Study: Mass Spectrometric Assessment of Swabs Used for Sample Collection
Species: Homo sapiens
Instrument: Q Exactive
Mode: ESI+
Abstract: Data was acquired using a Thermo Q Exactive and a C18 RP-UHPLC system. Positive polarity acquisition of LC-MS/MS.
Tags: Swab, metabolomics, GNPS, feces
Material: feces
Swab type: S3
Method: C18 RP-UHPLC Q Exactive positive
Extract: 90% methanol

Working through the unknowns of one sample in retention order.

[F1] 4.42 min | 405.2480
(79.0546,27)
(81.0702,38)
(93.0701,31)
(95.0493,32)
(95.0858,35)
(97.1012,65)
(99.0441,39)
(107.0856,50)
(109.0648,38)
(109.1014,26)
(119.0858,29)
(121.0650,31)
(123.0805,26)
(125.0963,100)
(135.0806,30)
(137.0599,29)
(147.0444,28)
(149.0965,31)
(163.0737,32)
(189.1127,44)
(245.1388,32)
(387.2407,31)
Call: Ion formula probably C20H37O8+.
Annotated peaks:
- m/z 245.1388 C12H21O5+
- m/z 189.1127 C9H17O4+
- m/z 149.0965 C10H13O+
- m/z 147.0444 C9H7O2+
- m/z 137.0599 C8H9O2+
- m/z 135.0806 C9H11O+
- m/z 123.0805 C8H11O+
- m/z 121.0650 C8H9O+
- m/z 119.0858 C9H11+
- m/z 109.1014 C8H13+
- m/z 109.0648 C7H9O+
- m/z 107.0856 C8H11+
- m/z 99.0441 C5H7O2+
- m/z 97.1012 C7H13+
- m/z 95.0858 C7H11+
- m/z 95.0493 C6H7O+
- m/z 93.0701 C7H9+
- m/z 81.0702 C6H9+
- m/z 79.0546 C6H7+

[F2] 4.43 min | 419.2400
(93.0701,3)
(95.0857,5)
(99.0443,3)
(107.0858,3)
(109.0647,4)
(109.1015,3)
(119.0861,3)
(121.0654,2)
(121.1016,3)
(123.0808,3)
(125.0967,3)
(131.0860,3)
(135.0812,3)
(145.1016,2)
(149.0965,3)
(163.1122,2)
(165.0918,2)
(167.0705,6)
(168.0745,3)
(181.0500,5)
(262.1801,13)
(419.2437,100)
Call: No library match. Candidate ion formulas, none certain: C19H35N2O8+ (score 0.26, explains 100%). Fragments with one fitting formula: 165.0918 C10H13O2+, 163.1122 C11H15O+, 149.0965 C10H13O+, 145.1016 C11H13+, 135.0812 C9H11O+, 131.0860 C10H11+, 123.0808 C8H11O+, 121.0654 C8H9O+, 119.0861 C9H11+, 109.1015 C8H13+, 109.0647 C7H9O+, 107.0858 C8H11+, 99.0443 C5H7O2+, 95.0857 C7H11+, 93.0701 C7H9+.

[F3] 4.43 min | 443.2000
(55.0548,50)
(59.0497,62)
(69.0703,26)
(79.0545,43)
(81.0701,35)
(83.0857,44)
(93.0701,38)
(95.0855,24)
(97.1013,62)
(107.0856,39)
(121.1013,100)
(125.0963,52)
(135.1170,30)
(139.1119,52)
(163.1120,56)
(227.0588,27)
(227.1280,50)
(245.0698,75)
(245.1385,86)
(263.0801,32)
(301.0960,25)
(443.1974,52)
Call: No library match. No confident formula. Fragments with one fitting formula: 163.1120 C11H15O+, 139.1119 C9H15O+, 135.1170 C10H15+, 107.0856 C8H11+, 97.1013 C7H13+, 95.0855 C7H11+, 93.0701 C7H9+, 83.0857 C6H11+, 81.0701 C6H9+, 79.0545 C6H7+, 69.0703 C5H9+, 59.0497 C3H7O+, 55.0548 C4H7+.

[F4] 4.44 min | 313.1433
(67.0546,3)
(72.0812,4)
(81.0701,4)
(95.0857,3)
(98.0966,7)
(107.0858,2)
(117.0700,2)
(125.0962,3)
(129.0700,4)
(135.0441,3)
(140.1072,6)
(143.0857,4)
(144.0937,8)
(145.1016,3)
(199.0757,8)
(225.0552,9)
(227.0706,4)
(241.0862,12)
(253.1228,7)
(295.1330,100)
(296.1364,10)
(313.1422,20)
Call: Ion C19H21O4+, likely [M+H]+ of C19H20O4; structure open.
Annotated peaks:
- m/z 313.1422 precursor
- m/z 295.1330 C19H19O3+ loss of H2O
- m/z 253.1228 C17H17O2+ loss of C2H4O2
- m/z 241.0862 C15H13O3+ loss of C4H8O
- m/z 227.0706 C14H11O3+ loss of C5H10O
- m/z 225.0552 C14H9O3+ loss of C5H12O
- m/z 199.0757 C13H11O2+
- m/z 129.0700 C10H9+
- m/z 81.0701 C6H9+

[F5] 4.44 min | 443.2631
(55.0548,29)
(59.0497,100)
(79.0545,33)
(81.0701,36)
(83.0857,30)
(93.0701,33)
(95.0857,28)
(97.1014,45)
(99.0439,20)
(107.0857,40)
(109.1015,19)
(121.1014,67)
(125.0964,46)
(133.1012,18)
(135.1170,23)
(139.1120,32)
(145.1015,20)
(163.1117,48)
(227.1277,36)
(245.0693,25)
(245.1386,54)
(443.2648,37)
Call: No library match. No confident formula. Fragments with one fitting formula: 163.1117 C11H15O+, 145.1015 C11H13+, 139.1120 C9H15O+, 135.1170 C10H15+, 109.1015 C8H13+, 107.0857 C8H11+, 99.0439 C5H7O2+, 97.1014 C7H13+, 95.0857 C7H11+, 93.0701 C7H9+, 83.0857 C6H11+, 81.0701 C6H9+, 79.0545 C6H7+, 59.0497 C3H7O+, 55.0548 C4H7+.

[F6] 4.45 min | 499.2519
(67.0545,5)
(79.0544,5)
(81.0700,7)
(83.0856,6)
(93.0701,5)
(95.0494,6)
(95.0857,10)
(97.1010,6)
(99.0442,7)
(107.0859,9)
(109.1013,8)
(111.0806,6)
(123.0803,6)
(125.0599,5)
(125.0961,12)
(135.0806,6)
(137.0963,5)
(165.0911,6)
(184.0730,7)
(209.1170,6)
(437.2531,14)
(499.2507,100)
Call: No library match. Candidate ion formulas, none certain: C25H39O10+ (score 0.26, explains 100%). Fragments with one fitting formula: 137.0963 C9H13O+, 135.0806 C9H11O+, 125.0599 C7H9O2+, 123.0803 C8H11O+, 111.0806 C7H11O+, 109.1013 C8H13+, 107.0859 C8H11+, 99.0442 C5H7O2+, 97.1010 C7H13+, 95.0857 C7H11+, 95.0494 C6H7O+, 93.0701 C7H9+, 83.0856 C6H11+, 81.0700 C6H9+, 79.0544 C6H7+, 67.0545 C5H7+.

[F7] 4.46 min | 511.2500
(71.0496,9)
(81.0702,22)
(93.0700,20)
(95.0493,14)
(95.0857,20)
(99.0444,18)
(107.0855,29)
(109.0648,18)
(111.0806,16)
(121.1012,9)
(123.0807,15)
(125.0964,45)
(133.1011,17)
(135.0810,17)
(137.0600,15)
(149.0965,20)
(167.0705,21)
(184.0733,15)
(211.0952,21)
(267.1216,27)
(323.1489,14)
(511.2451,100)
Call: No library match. Candidate ion formulas, none certain: C24H40NaO10+ (score 0.17, explains 100%). Fragments with one fitting formula: 149.0965 C10H13O+, 135.0810 C9H11O+, 123.0807 C8H11O+, 111.0806 C7H11O+, 109.0648 C7H9O+, 107.0855 C8H11+, 99.0444 C5H7O2+, 95.0857 C7H11+, 95.0493 C6H7O+, 93.0700 C7H9+, 81.0702 C6H9+, 71.0496 C4H7O+.

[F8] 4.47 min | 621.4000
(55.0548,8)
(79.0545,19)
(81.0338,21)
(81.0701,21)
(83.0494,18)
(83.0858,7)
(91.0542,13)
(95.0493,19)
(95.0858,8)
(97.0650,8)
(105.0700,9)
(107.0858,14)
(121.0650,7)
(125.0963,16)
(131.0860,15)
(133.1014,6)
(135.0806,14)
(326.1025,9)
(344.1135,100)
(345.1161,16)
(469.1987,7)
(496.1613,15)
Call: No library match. No confident formula. Fragments with one fitting formula: 135.0806 C9H11O+, 131.0860 C10H11+, 121.0650 C8H9O+, 107.0858 C8H11+, 105.0700 C8H9+, 97.0650 C6H9O+, 95.0858 C7H11+, 95.0493 C6H7O+, 91.0542 C7H7+, 83.0858 C6H11+, 83.0494 C5H7O+, 81.0701 C6H9+, 81.0338 C5H5O+, 79.0545 C6H7+, 55.0548 C4H7+.

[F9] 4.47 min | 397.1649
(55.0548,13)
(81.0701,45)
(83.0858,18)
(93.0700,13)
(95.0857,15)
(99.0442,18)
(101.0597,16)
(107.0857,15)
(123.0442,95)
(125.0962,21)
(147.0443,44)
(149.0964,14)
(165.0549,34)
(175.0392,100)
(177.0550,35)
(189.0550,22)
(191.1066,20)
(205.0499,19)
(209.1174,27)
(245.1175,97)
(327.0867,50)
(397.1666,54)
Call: Ion formula probably C23H25O6+.
Annotated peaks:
- m/z 397.1666 precursor
- m/z 327.0867 C18H15O6+ loss of C5H10
- m/z 245.1175 C15H17O3+
- m/z 209.1174 C12H17O3+
- m/z 205.0499 C11H9O4+
- m/z 191.1066 C12H15O2+
- m/z 189.0550 C11H9O3+
- m/z 177.0550 C10H9O3+
- m/z 175.0392 C10H7O3+
- m/z 165.0549 C9H9O3+
- m/z 149.0964 C10H13O+
- m/z 147.0443 C9H7O2+
- m/z 123.0442 C7H7O2+
- m/z 107.0857 C8H11+
- m/z 101.0597 C5H9O2+
- m/z 99.0442 C5H7O2+
- m/z 95.0857 C7H11+
- m/z 93.0700 C7H9+
- m/z 83.0858 C6H11+
- m/z 81.0701 C6H9+
- m/z 55.0548 C4H7+

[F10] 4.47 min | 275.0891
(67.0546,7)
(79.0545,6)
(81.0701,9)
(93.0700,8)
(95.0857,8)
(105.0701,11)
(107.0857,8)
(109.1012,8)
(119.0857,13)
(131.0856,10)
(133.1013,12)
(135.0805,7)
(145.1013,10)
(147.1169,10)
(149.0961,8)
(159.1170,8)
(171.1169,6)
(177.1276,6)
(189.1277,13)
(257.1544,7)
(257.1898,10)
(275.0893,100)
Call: Ion C13H16NaO5+, likely [M+Na]+ of C13H16O5; structure open.
Annotated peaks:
- m/z 275.0893 precursor
- m/z 149.0961 C10H13O+
- m/z 147.1169 C11H15+
- m/z 145.1013 C11H13+
- m/z 135.0805 C9H11O+
- m/z 131.0856 C10H11+
- m/z 119.0857 C9H11+
- m/z 109.1012 C8H13+
- m/z 107.0857 C8H11+
- m/z 105.0701 C8H9+
- m/z 95.0857 C7H11+
- m/z 93.0700 C7H9+
- m/z 81.0701 C6H9+
- m/z 79.0545 C6H7+
- m/z 67.0546 C5H7+

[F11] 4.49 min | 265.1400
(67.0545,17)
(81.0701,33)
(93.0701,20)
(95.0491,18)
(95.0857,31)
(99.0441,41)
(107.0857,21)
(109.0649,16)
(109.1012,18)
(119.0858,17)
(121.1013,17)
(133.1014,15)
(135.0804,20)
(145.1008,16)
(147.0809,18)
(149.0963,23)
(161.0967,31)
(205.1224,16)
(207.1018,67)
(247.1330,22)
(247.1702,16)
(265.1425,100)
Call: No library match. No confident formula. Fragments with one fitting formula: 109.1012 C8H13+, 109.0649 C7H9O+, 107.0857 C8H11+, 99.0441 C5H7O2+, 95.0857 C7H11+, 95.0491 C6H7O+, 93.0701 C7H9+, 81.0701 C6H9+, 67.0545 C5H7+.

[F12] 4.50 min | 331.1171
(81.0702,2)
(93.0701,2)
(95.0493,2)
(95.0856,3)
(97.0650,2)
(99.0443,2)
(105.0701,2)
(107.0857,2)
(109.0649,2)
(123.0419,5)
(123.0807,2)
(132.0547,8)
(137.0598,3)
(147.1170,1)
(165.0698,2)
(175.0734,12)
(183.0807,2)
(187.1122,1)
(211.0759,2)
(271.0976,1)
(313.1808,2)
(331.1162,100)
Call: Ion formula probably C16H20NaO6+.
Annotated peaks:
- m/z 331.1162 precursor
- m/z 271.0976 C16H15O4+ loss of H5NaO2
- m/z 211.0759 C14H11O2+
- m/z 187.1122 C13H15O+
- m/z 183.0807 C13H11O+
- m/z 175.0734 C9H12NaO2+
- m/z 165.0698 C13H9+
- m/z 147.1170 C11H15+
- m/z 137.0598 C8H9O2+
- m/z 123.0807 C8H11O+
- m/z 123.0419 C5H8NaO2+
- m/z 109.0649 C7H9O+
- m/z 107.0857 C8H11+
- m/z 105.0701 C8H9+
- m/z 99.0443 C5H7O2+
- m/z 97.0650 C6H9O+
- m/z 95.0856 C7H11+
- m/z 95.0493 C6H7O+
- m/z 93.0701 C7H9+
- m/z 81.0702 C6H9+

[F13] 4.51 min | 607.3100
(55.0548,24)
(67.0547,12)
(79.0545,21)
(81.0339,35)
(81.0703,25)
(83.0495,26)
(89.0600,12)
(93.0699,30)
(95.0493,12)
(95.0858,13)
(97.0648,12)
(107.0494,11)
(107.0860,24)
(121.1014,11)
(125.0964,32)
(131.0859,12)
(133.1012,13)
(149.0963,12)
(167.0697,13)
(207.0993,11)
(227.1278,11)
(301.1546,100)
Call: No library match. No confident formula. Fragments with one fitting formula: 149.0963 C10H13O+, 131.0859 C10H11+, 107.0860 C8H11+, 107.0494 C7H7O+, 97.0648 C6H9O+, 95.0858 C7H11+, 95.0493 C6H7O+, 93.0699 C7H9+, 89.0600 C4H9O2+, 83.0495 C5H7O+, 81.0703 C6H9+, 81.0339 C5H5O+, 79.0545 C6H7+, 67.0547 C5H7+, 55.0548 C4H7+.

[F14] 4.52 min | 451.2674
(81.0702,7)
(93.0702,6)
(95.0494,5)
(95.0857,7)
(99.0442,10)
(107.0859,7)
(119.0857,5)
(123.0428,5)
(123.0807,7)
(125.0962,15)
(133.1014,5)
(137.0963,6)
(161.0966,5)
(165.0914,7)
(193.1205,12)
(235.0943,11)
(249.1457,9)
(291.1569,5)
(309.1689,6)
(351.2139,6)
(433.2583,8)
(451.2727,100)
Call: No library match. Candidate ion formulas, none certain: C23H40NaO7+ (score 0.41, explains 96%). Losses from the precursor: H2O to 433.2583. Fragments with one fitting formula: 137.0963 C9H13O+, 123.0807 C8H11O+, 119.0857 C9H11+, 107.0859 C8H11+, 99.0442 C5H7O2+, 95.0857 C7H11+, 95.0494 C6H7O+, 93.0702 C7H9+, 81.0702 C6H9+.

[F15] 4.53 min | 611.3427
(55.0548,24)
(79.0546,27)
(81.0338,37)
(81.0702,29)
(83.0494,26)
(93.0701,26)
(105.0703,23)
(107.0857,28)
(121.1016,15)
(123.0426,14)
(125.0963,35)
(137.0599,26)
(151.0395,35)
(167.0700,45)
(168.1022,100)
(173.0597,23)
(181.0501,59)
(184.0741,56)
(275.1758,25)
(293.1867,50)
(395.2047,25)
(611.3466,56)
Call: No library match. No confident formula. Fragments with one fitting formula: 107.0857 C8H11+, 105.0703 C8H9+, 93.0701 C7H9+, 83.0494 C5H7O+, 81.0702 C6H9+, 81.0338 C5H5O+, 79.0546 C6H7+, 55.0548 C4H7+.

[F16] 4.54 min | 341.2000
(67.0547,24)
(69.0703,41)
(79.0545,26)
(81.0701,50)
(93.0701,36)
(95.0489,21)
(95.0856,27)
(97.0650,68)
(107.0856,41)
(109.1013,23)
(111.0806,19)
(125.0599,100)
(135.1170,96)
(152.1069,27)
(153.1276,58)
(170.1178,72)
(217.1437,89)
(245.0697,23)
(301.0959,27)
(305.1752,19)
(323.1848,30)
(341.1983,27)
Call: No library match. No confident formula. Fragments with one fitting formula: 170.1178 C9H16NO2+, 153.1276 C10H17O+, 152.1069 C9H14NO+, 135.1170 C10H15+, 125.0599 C7H9O2+, 111.0806 C7H11O+, 109.1013 C8H13+, 107.0856 C8H11+, 97.0650 C6H9O+, 95.0856 C7H11+, 93.0701 C7H9+, 81.0701 C6H9+, 79.0545 C6H7+, 69.0703 C5H9+, 67.0547 C5H7+.

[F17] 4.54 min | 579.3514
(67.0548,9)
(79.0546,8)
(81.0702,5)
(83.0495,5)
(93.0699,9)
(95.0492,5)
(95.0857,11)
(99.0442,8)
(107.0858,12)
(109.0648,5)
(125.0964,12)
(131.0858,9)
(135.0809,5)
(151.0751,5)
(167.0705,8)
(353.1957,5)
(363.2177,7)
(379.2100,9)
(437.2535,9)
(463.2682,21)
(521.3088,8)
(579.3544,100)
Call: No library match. Candidate ion formulas, none certain: C30H52NaO9+ (score 0.12, explains 100%). Fragments with one fitting formula: 135.0809 C9H11O+, 131.0858 C10H11+, 109.0648 C7H9O+, 107.0858 C8H11+, 99.0442 C5H7O2+, 95.0857 C7H11+, 95.0492 C6H7O+, 93.0699 C7H9+, 83.0495 C5H7O+, 81.0702 C6H9+, 79.0546 C6H7+, 67.0548 C5H7+.

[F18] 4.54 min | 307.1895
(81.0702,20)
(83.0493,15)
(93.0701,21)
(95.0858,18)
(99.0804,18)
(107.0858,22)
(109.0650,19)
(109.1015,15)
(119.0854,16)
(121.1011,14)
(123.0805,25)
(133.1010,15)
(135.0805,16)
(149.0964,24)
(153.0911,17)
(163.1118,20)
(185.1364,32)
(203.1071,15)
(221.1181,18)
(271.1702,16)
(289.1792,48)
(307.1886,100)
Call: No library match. No confident formula. Losses from the precursor: H2O to 289.1792. Fragments with one fitting formula: 163.1118 C11H15O+, 149.0964 C10H13O+, 135.0805 C9H11O+, 123.0805 C8H11O+, 119.0854 C9H11+, 109.1015 C8H13+, 109.0650 C7H9O+, 107.0858 C8H11+, 99.0804 C6H11O+, 95.0858 C7H11+, 93.0701 C7H9+, 83.0493 C5H7O+, 81.0702 C6H9+.

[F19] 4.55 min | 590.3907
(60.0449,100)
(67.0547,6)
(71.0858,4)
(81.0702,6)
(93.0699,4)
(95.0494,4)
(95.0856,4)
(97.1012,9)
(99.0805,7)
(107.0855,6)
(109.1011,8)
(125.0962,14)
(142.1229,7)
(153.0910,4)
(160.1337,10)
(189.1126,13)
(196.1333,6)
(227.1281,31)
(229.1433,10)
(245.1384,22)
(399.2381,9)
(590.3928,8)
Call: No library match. Candidate ion formulas, none certain: C30H56NO10+ (score 0.51, explains 100%). Under C30H56NO10+: fragment formulas: 399.2381 C21H35O7+, 245.1384 C12H21O5+, 229.1433 C12H21O4+, 227.1281 C12H19O4+, 196.1333 C11H18NO2+, 189.1126 C9H17O4+, 160.1337 C8H18NO2+, 153.0910 C9H13O2+, 109.1011 C8H13+, 107.0855 C8H11+, 99.0805 C6H11O+, 97.1012 C7H13+, 95.0856 C7H11+, 93.0699 C7H9+, 81.0702 C6H9+, 71.0858 C5H11+, 67.0547 C5H7+.

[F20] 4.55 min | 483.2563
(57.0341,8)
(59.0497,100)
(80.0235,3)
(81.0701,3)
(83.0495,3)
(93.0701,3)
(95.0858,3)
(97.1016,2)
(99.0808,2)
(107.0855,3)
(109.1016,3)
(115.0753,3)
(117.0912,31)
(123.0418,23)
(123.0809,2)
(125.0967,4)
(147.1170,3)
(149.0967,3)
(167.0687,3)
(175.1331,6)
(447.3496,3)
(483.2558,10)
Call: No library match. Candidate ion formulas, none certain: C23H40NaO9+ (score 0.24, explains 97%). Fragments with one fitting formula: 117.0912 C6H13O2+, 59.0497 C3H7O+, 57.0341 C3H5O+.

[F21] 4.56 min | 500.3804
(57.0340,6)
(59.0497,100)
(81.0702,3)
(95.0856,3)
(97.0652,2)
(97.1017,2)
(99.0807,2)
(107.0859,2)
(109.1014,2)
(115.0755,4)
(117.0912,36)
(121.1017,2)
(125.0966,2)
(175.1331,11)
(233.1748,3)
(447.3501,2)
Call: Likely PPG (8), CC(O)COC(C)COC(C)COC(C)COC(C)COC(C)COC(C)COC(C)CO (C24H50O9, [M+NH4]+). Likely class: Organooxygen compounds.
Annotated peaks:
- m/z 175.1331 C9H19O3+
- m/z 117.0912 C6H13O2+
- m/z 115.0755 C6H11O2+
- m/z 59.0497 C3H7O+
- m/z 57.0340 C3H5O+
Chance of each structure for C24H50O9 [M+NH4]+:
- PPG (8), CC(O)COC(C)COC(C)COC(C)COC(C)COC(C)COC(C)COC(C)CO 71%
- CC(O)COC(C)COC(C)COC(C)COCC(C)OCC(C)OCC(C)OCC(C)O 6%
- not listed 23%

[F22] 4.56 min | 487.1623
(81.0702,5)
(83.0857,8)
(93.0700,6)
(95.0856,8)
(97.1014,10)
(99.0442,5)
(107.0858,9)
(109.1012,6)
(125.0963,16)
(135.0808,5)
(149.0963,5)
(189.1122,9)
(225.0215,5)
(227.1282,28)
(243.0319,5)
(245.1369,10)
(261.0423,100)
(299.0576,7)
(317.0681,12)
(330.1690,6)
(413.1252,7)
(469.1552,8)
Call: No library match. Candidate ion formulas, none certain: C22H31O10S+ (score 0.82, explains 96%). Top candidate: [M+H]+ of C22H30O10S. Under C22H31O10S+: assigned ions: 413.1252 C19H25O8S+, 317.0681 C13H17O7S+, 299.0576 C13H15O6S+, 261.0423 C10H13O6S+, 245.1369 C16H21S+, 243.0319 C10H11O5S+, 227.1282 C12H19O4+, 225.0215 C10H9O4S+, 189.1122 C9H17O4+, 149.0963 C10H13O+, 135.0808 C9H11O+, 109.1012 C8H13+, 107.0858 C8H11+, 99.0442 C5H7O2+, 97.1014 C7H13+, 95.0856 C7H11+, 93.0700 C7H9+, 83.0857 C6H11+, 81.0702 C6H9+.
